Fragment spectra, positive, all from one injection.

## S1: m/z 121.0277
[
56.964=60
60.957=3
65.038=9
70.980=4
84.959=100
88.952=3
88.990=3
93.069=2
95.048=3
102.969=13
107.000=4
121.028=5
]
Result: Tentative composition C7H5O2+. Possibly formed in the source. Some main peaks are unassigned, so the spectrum may be mixed. tR 217 s.

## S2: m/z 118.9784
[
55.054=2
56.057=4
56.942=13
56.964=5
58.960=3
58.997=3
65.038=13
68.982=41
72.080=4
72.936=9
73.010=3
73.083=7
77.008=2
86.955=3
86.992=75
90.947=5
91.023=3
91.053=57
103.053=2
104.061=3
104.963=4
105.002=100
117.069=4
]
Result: Probably not a sample metabolite as such: iron adduct ion, FeC2H7O2+. A better scan would help confirm this. (p = 0.95). tR 217 s.

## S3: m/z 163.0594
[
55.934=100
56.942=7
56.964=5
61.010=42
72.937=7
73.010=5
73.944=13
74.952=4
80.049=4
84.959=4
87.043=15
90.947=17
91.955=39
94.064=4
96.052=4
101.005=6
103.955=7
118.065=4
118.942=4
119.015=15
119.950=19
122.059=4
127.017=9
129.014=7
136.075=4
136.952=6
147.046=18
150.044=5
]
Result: Tentative composition C6H11O5+. Another ion of the same compound would help confirm this. Some main peaks are unassigned, so the spectrum may be mixed. tR 217 s.

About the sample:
Organism or sample type: Homo sapiens
Mass spectrometer: Orbitrap Fusion Lumos
Sample: group: suite 3 material A; material: plasma (NIST RM 8231 suite); extract: cold ethanol protein precipitation; method: C18 HSS T3, positive mode
Study: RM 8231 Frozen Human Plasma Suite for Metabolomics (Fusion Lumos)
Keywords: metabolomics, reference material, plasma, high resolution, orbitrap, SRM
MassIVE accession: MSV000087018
